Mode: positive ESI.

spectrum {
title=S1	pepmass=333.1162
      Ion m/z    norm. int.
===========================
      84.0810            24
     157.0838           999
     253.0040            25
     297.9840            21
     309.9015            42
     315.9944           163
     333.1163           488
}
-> Likely formula C12H22O9 ([M+Na]+, ion C12H22NaO9+). Energy setting: 25.

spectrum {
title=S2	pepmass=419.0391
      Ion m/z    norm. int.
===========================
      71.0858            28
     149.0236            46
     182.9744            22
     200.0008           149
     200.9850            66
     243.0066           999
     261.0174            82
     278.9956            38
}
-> Formula candidates: C16H12N4O8P+ 0.16. Neutral losses: C6H8O6 to 243.0066. Energy setting: 30.

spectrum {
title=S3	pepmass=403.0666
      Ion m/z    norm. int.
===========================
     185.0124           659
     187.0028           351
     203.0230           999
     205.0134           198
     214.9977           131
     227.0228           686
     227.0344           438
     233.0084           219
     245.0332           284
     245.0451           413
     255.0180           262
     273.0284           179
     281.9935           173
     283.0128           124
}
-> Likely metal adduct ion. Energy setting: 30.

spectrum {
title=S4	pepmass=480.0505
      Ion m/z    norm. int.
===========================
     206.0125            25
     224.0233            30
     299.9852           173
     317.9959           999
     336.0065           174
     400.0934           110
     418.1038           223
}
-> Neutral losses: SO3 to 400.0934. Energy setting: 25.

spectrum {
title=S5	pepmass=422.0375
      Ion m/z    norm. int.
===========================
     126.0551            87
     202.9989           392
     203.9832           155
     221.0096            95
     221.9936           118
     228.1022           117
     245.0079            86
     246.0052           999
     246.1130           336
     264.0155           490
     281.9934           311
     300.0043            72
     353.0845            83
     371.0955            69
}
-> Neutral losses: C6H8O6 to 246.0052. Small ions: 126.0551 C6H8NO2+. Energy setting: 30.

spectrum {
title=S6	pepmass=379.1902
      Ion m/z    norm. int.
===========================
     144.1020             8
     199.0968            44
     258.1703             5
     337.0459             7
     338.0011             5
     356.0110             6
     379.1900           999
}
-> Formula candidates: C16H31N2O6S+ 0.32. Small ions: 144.1020 C7H14NO2+. Energy setting: 15.

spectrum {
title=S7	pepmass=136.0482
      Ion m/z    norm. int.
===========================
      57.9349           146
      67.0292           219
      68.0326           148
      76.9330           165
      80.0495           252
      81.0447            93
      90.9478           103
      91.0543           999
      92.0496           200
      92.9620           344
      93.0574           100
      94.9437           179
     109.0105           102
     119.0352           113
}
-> Small ions: 81.0447 C4H5N2+, 67.0292 C3H3N2+. Energy setting: 40.

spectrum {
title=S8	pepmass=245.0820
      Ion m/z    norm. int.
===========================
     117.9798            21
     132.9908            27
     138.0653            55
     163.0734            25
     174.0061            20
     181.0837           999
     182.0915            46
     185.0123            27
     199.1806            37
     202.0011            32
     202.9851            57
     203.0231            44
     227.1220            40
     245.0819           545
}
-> Likely formula C9H18O4S ([M+Na]+, ion C9H18NaO4S+). Energy setting: 20.
Structure candidates for C9H18O4S [M+Na]+, most likely first: C[S+]([O-])CCC(O)CCCCC(=O)O (in silico): 8% | CC(=CCOS(C)=O)C(O)CC(C)O: 6% | other: 86%

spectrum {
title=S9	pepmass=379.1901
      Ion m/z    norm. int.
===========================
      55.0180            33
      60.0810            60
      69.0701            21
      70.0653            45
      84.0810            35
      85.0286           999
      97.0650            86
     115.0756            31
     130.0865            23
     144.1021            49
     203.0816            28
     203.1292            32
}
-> Formula candidates: C16H31N2O6S+ 0.63. The first would be C16H30N2O6S as [M+H]+. Assuming C16H31N2O6S+: fragment formulas: 97.0650 C6H9O+, 85.0286 C4H5O2+, 60.0810 C3H10N+. Energy setting: 50.

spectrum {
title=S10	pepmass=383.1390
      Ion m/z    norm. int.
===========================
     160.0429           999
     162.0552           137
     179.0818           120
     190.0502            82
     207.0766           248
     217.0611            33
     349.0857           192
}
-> Main product ions: 207.0766 C10H11N2O3+, 190.0502 C10H8NO3+, 179.0818 C9H11N2O2+, 162.0552 C9H8NO2+, 160.0429 C6H10NO2S+. Tentatively Amoxicillin, CC1(C)SC2C(NC(=O)C(N)c3ccc(O)cc3)C(=O)N2C1C(=O)O or a related isomer (C16H19N3O5S, [M+NH4]+). Energy setting: 25.
Structure candidates for C16H19N3O5S [M+NH4]+, most likely first: Amoxicillin, CC1(C)SC2C(NC(=O)C(N)c3ccc(O)cc3)C(=O)N2C1C(=O)O: 62% | amoxicillin diketopiperazine, CC1(C)SC(C2NC(=O)C(c3ccc(O)cc3)NC2=O)NC1C(=O)O: 5% | other: 33%

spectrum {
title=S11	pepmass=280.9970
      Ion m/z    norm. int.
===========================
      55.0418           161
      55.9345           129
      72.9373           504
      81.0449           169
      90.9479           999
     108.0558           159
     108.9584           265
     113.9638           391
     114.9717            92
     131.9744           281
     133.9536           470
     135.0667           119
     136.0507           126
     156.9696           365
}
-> Reads as iron adduct ion (FeC8H9N4O4+). This scan alone may not settle the call. Energy setting: 80.

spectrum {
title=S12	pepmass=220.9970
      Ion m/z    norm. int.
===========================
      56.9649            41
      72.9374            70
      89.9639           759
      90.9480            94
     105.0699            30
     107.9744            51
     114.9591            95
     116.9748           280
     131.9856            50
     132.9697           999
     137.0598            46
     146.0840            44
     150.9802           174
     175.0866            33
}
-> Likely inorganic or metal-containing ion. Energy setting: 40.

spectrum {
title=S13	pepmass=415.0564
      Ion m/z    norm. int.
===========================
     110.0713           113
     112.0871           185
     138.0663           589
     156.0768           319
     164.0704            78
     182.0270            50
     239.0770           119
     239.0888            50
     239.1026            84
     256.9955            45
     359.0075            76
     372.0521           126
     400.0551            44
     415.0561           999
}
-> Small ions: 156.0768 C6H10N3O2+, 138.0663 C6H8N3O+, 112.0871 C5H10N3+, 110.0713 C5H8N3+. Energy setting: 30.

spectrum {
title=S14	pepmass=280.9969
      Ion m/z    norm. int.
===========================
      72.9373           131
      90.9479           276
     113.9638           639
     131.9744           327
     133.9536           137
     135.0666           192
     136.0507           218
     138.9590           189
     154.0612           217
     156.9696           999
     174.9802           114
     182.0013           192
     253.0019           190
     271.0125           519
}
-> Reads as iron adduct ion (FeC8H9N4O4+). Energy setting: 60.

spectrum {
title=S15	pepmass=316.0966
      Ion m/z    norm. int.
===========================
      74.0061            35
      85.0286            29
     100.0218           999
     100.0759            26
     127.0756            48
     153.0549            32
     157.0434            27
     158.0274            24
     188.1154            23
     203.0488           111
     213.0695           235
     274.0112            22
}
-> Fragment formulas: 213.0695 C9H13N2O2S+, 203.0488 C7H11N2O3S+, 127.0756 C7H11O2+, 100.0218 C4H6NS+. Best ion formula, uncertain: C12H18N3O5S+. Energy setting: 40.

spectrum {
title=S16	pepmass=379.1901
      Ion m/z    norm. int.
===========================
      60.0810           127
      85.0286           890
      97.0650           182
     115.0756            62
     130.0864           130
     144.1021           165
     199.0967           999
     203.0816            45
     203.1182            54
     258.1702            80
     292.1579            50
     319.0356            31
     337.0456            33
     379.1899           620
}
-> Formula candidates: C16H31N2O6S+ 0.52. The first would be C16H30N2O6S as [M+H]+. Assuming C16H31N2O6S+: main product ions: 199.0967 C10H15O4+, 97.0650 C6H9O+, 85.0286 C4H5O2+. Energy setting: 30.

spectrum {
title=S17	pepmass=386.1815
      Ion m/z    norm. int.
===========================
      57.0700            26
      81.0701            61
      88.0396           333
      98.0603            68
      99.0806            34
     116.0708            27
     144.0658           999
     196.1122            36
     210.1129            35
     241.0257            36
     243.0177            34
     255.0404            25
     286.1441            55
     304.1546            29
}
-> Assigned ions: 144.0658 C6H10NO3+, 98.0603 C5H8NO+, 88.0396 C3H6NO2+. Likely formula C18H27NO8 ([M+H]+, ion C18H28NO8+). Energy setting: 40.

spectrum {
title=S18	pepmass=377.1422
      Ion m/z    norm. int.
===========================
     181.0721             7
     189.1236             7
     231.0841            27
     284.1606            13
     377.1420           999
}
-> Best ion formula, uncertain: C14H26NaO10+. Energy setting: 15.

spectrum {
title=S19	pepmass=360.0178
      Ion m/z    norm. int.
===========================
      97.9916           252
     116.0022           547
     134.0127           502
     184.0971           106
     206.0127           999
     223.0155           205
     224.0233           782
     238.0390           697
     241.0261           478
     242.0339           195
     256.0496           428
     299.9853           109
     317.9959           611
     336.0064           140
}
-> No annotation. Energy setting: 40.

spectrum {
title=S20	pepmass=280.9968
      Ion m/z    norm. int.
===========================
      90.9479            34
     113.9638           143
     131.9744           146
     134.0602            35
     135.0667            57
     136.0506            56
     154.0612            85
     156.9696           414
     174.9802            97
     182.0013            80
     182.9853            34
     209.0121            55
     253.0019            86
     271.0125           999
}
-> Reads as iron adduct ion (FeC8H9N4O4+). Energy setting: 50.

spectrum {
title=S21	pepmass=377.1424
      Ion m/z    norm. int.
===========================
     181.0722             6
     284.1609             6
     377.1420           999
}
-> Ion formula C14H26NaO10+; adduct and structure open. This scan alone may not settle the call. Energy setting: 10.

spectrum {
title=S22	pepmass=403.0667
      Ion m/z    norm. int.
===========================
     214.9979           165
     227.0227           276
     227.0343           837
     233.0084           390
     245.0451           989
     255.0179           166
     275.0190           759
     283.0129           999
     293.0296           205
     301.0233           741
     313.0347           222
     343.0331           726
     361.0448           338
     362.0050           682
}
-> Likely metal adduct ion. Energy setting: 15.

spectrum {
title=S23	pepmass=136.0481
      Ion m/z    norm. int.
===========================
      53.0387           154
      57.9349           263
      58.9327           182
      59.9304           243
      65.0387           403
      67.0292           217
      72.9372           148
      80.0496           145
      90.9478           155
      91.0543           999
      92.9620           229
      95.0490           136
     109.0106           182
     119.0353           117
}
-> Small ions: 67.0292 C3H3N2+. Energy setting: 60.

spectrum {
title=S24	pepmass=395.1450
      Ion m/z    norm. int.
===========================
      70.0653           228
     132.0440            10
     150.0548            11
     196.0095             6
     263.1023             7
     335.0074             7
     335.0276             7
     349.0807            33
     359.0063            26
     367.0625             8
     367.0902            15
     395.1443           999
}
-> Formula candidates: C18H23N2O8+ 0.50. The first would be C18H22N2O8 as [M+H]+. Small ions: 70.0653 C4H8N+. Energy setting: 10.

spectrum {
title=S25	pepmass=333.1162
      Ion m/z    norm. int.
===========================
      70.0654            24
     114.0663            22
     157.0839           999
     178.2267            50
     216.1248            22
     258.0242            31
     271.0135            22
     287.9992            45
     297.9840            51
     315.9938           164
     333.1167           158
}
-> Likely formula C12H22O9 ([M+Na]+, ion C12H22NaO9+). Energy setting: 30.

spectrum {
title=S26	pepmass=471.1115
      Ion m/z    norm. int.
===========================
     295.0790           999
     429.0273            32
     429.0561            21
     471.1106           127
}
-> Best ion formula, uncertain: C18H24NaO13+. Energy setting: 20.

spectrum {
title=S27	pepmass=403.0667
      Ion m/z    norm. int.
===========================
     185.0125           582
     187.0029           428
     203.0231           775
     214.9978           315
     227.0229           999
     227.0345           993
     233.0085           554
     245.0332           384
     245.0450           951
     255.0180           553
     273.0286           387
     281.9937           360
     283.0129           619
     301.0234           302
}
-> Likely metal adduct ion. Energy setting: 25.

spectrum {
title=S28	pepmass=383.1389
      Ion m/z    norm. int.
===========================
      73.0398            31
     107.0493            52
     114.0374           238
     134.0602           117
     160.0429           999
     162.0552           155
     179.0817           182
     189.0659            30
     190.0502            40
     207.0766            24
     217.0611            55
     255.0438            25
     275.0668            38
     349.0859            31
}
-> Peaks explained: 160.0429 C6H10NO2S+, 114.0374 C5H8NS+. Tentatively Amoxicillin, CC1(C)SC2C(NC(=O)C(N)c3ccc(O)cc3)C(=O)N2C1C(=O)O or a related isomer (C16H19N3O5S, [M+NH4]+). Energy setting: 40.
Structure candidates for C16H19N3O5S [M+NH4]+, most likely first: Amoxicillin, CC1(C)SC2C(NC(=O)C(N)c3ccc(O)cc3)C(=O)N2C1C(=O)O: 62% | amoxicillin diketopiperazine, CC1(C)SC(C2NC(=O)C(c3ccc(O)cc3)NC2=O)NC1C(=O)O: 5% | other: 33%

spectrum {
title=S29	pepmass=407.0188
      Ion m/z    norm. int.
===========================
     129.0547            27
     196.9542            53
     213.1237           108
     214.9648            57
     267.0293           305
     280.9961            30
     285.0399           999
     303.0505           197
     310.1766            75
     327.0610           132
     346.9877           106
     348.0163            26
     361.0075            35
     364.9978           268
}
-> Formula candidates: C16H11N2O9S+ 0.34. Neutral losses: SO3 to 327.0610. Energy setting: 20.

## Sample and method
Species named by the depositors: Homo sapiens
Dataset: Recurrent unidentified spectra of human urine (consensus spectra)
